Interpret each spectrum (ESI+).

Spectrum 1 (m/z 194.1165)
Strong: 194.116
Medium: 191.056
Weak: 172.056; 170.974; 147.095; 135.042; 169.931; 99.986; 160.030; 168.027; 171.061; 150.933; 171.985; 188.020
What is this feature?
Tentative composition C11H16NO2+. A better scan would help confirm this. Eluted at 316 s.

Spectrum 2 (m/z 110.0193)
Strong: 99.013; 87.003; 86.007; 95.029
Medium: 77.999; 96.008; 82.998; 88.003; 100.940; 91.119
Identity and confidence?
Probably not a sample metabolite as such: magnesium adduct ion, MgC2H7O2Na+. A better scan would help confirm this. Estimated probability 0.80. Eluted at 316 s.

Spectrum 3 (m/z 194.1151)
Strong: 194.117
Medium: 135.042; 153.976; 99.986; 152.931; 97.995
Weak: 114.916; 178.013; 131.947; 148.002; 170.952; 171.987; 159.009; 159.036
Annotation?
Mass differences fit C3H9N to 135.042. Formula: undetermined. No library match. Eluted at 317 s.

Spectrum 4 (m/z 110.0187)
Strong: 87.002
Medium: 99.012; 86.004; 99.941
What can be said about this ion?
Probably not a sample metabolite as such: magnesium adduct ion, MgC2H7O2Na+. A better scan would help confirm this. Estimated probability 0.78. Eluted at 323 s.

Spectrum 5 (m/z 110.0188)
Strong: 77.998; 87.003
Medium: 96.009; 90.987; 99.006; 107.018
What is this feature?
Probably not a sample metabolite as such: magnesium adduct ion, MgC2H7O2Na+. A better scan would help confirm this. Estimated probability 0.77. Eluted at 326 s.

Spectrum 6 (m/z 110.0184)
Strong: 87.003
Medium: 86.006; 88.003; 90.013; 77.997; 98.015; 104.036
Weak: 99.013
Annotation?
Probably not a sample metabolite as such: magnesium adduct ion, MgC2H7O2Na+. A better scan would help confirm this. Estimated probability 0.80. Eluted at 330 s.

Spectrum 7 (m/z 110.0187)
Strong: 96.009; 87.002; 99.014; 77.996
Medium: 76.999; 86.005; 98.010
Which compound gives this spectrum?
Probably not a sample metabolite as such: magnesium adduct ion, MgC2H7O2Na+. Estimated probability 0.81. Eluted at 333 s.

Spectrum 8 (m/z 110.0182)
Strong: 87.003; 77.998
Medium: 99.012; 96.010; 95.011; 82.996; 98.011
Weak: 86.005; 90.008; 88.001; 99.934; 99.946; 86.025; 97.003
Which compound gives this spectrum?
Probably not a sample metabolite as such: magnesium adduct ion, MgC2H7O2Na+. Estimated probability 0.81. Eluted at 335 s.

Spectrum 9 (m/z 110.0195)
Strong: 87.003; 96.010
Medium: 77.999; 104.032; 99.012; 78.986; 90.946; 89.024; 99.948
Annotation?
Probably not a sample metabolite as such: magnesium adduct ion, MgC2H7O2Na+. Estimated probability 0.81. Eluted at 336 s.

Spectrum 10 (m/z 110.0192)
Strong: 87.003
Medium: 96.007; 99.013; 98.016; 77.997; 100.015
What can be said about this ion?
Probably not a sample metabolite as such: magnesium adduct ion, MgC2H7O2Na+. Estimated probability 0.81. Eluted at 340 s.

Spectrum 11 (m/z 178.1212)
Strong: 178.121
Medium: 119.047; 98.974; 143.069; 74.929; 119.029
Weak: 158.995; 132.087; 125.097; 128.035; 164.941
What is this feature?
Tentative composition C11H16NO+. A better scan would help confirm this. Eluted at 345 s.

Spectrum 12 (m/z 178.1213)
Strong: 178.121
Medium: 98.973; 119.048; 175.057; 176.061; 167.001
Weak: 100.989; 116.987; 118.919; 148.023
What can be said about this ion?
Tentative composition C11H16NO+. A better scan would help confirm this. Eluted at 347 s.

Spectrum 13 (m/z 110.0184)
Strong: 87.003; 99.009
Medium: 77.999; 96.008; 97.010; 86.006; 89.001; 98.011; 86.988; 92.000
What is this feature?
Probably not a sample metabolite as such: magnesium adduct ion, MgC2H7O2Na+. Estimated probability 0.81. Eluted at 353 s.

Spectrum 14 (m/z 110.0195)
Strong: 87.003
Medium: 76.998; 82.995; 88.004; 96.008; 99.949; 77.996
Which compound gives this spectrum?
Probably not a sample metabolite as such: magnesium adduct ion, MgC2H7O2Na+. A better scan would help confirm this. Estimated probability 0.80. Eluted at 359 s.

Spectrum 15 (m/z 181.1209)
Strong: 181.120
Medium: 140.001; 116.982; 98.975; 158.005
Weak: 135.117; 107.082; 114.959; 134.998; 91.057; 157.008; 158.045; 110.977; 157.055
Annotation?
Formula: undetermined. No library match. Eluted at 362 s.

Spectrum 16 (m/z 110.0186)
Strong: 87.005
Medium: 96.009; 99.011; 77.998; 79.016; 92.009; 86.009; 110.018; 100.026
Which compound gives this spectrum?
Probably not a sample metabolite as such: magnesium adduct ion, MgC2H7O2Na+. Estimated probability 0.81. Eluted at 363 s.

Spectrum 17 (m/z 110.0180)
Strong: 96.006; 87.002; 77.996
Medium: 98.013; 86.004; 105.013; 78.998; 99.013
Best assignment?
Probably not a sample metabolite as such: magnesium adduct ion, MgC2H7O2Na+. Estimated probability 0.81. Eluted at 365 s.

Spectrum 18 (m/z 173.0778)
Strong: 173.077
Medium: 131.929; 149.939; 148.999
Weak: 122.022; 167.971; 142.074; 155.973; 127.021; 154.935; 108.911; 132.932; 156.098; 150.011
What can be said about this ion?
Tentative composition C6H14NaO4+. This spectrum alone may not be enough to confirm it. Eluted at 370 s.

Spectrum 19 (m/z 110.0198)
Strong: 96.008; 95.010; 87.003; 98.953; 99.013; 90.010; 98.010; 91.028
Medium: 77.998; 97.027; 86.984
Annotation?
Probably not a sample metabolite as such: magnesium adduct ion, MgC2H7O2Na+. A better scan would help confirm this. Estimated probability 0.80. Eluted at 371 s.

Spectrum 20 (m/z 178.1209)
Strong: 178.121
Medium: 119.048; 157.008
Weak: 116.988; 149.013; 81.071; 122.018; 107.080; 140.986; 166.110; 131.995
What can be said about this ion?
Mass differences fit C3H9N to 119.048. Formula: undetermined. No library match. Eluted at 379 s.

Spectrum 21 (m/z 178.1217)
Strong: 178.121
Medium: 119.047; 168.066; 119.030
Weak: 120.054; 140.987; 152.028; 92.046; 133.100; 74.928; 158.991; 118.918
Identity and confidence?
Tentative composition C11H16NO+. A better scan would help confirm this. Eluted at 381 s.

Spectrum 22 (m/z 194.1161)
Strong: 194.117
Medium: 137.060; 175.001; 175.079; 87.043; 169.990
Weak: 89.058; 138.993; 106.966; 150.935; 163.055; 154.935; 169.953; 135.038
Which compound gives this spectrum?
Tentative composition C11H16NO2+. A better scan would help confirm this. Eluted at 382 s.

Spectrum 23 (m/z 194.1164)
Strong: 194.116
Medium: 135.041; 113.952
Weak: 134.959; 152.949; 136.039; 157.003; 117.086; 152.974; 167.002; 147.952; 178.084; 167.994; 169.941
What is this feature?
Tentative composition C11H16NO2+. A better scan would help confirm this. Eluted at 385 s.

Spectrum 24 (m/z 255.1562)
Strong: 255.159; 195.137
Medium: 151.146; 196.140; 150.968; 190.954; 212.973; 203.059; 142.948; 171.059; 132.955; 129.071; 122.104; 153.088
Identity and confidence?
Formula: undetermined. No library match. Eluted at 390 s.

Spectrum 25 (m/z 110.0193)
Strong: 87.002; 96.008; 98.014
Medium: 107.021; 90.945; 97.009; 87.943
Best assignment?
Probably not a sample metabolite as such: magnesium adduct ion, MgC2H7O2Na+. A better scan would help confirm this. Estimated probability 0.77. Eluted at 399 s.

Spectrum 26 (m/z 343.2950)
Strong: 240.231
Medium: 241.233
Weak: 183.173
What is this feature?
Tentative composition C19H39N2O3+. A better scan would help confirm this. Estimated probability 0.86. Eluted at 403 s.
Fragment ions: 183.173 = C12H23O+ | 240.231 = C15H30NO+

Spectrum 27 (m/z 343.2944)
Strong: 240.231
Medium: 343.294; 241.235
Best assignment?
Tentative composition C19H39N2O3+. A better scan would help confirm this. Estimated probability 0.86. Eluted at 405 s.
Fragment ions: 240.231 = C15H30NO+ | 343.294 = precursor

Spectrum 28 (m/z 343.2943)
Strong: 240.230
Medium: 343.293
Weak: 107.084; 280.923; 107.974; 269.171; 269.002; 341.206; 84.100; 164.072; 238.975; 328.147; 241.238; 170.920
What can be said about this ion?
Tentative composition C19H39N2O3+. Likely class: Carboxylic acids and derivatives. Estimated probability 0.88. Eluted at 406 s.
Fragment ions: 240.230 = C15H30NO+ | 343.293 = precursor

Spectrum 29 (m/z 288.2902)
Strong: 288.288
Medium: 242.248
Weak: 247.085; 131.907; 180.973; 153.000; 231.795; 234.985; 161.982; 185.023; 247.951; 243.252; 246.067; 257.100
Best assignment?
The ion is C17H38NO2+. Eluted at 410 s.

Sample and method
Organism or sample type: Mus musculus
MS platform: Bruker impact HD (Q-TOF)
Study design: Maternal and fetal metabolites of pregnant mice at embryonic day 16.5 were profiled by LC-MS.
Sample: time: embryonic day 16.5
Data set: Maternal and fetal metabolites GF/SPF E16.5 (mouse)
Keywords: Fetomaternal, Germ-Free, Pregnancy, Microbiome
Accession: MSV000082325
